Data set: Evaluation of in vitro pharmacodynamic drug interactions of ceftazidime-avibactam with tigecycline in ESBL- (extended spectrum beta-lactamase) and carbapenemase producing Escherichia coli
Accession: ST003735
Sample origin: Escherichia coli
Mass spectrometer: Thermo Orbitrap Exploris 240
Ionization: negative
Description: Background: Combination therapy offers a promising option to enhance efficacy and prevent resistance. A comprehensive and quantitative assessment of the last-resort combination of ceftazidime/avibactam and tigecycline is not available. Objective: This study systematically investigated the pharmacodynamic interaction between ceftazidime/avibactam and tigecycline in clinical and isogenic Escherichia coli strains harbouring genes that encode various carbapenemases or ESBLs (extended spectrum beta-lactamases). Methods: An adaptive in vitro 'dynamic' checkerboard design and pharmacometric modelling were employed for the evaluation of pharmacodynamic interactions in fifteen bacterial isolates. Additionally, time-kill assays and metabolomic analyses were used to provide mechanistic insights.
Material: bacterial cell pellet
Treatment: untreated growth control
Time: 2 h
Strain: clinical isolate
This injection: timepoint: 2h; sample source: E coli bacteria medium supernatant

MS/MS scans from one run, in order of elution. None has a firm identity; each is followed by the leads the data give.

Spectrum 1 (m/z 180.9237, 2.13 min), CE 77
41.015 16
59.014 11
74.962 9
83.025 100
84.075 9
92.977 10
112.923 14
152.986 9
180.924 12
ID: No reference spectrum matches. No formula scored well.

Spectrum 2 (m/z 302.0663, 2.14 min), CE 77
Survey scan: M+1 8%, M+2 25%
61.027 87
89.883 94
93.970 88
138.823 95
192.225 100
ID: Ion formula probably C10H13ClN5O4-. Much of the strong signal is not assigned to this ion.

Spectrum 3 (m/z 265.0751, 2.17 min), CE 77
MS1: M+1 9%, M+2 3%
59.014 100 C2H3O2-
77.995 8
79.958 17
96.960 37 HO4S- (C10H16O2 lost)
ID: Ion C10H17O6S-, likely [M-H]- of C10H18O6S; structure open. A better scan would help confirm this. (p = 0.74)

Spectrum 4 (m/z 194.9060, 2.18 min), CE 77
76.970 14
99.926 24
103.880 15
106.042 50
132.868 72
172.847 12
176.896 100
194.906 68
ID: Reads as inorganic or metal-containing ion. (p = 0.80)

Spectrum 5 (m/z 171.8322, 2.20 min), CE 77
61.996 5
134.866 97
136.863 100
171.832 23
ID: Reads as inorganic or metal-containing ion. A better scan would help confirm this. (p = 0.78)

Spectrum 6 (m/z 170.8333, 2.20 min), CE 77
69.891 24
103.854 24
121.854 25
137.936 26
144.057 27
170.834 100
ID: Reads as inorganic or metal-containing ion. (p = 0.65) The spectrum may be mixed.

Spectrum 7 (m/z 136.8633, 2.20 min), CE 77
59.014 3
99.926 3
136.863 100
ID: Reads as inorganic or metal-containing ion. A better scan would help confirm this. (p = 0.78)

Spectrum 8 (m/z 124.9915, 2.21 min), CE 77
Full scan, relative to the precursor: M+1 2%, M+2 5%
45.035 5 C2H5O- (SO3 lost)
79.957 22
80.952 5
96.960 100 HO4S- (C2H4 lost)
124.992 56 C2H5O4S- precursor
ID: Tentatively Ethyl sulfate, CCOS(=O)(=O)O or a related isomer (C2H6O4S, [M-H]-). (p = 0.52).
Ranked candidates for C2H6O4S [M-H]-: Isethionic acid, O=S(=O)(O)CCO: 0.30; Ethyl sulfate, CCOS(=O)(=O)O: 0.30; other: 0.40

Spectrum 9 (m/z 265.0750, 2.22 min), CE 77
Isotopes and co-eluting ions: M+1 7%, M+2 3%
59.014 100 C2H3O2-
64.057 8
79.958 9
85.030 8 C4H5O2- (C6H12O4S lost)
96.960 35 HO4S- (C10H16O2 lost)
132.838 9
261.829 9
ID: Ion formula C10H17O6S-; adduct and structure open. A better scan would help confirm this. (p = 0.91)

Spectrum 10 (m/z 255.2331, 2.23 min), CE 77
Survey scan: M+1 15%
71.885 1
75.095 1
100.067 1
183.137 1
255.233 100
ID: Ion formula probably C16H31O2-. Possibly formed in the source.

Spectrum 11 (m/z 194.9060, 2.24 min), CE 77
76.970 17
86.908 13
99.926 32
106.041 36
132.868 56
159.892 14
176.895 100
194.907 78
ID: Reads as inorganic or metal-containing ion. (p = 0.80)

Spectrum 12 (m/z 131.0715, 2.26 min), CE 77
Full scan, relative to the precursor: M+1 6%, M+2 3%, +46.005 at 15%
48.022 9
51.010 8
85.066 92 C5H9O- (CH2O2 lost)
131.072 100 C6H11O3- precursor
ID: Ion formula C6H11O3-; adduct and structure open. A better scan would help confirm this. (p = 0.97)

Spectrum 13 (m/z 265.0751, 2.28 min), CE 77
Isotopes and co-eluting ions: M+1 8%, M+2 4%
59.014 100 C2H3O2-
79.958 14
96.960 32 HO4S- (C10H16O2 lost)
194.814 7
221.264 8
252.820 9
ID: Ion formula probably C10H17O6S-. A better scan would help confirm this. (p = 0.87)

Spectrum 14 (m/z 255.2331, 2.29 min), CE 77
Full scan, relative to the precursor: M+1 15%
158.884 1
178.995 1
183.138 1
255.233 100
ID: Ion formula C16H31O2-; adduct and structure open. A better scan would help confirm this.

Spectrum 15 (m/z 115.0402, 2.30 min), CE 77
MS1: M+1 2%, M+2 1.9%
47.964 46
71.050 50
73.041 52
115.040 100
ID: Ion C5H7O3-, likely [M-H]- of C5H8O3; structure open.

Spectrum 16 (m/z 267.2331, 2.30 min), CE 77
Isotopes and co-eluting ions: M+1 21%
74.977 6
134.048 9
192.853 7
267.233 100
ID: Ion formula probably C17H31O2-.
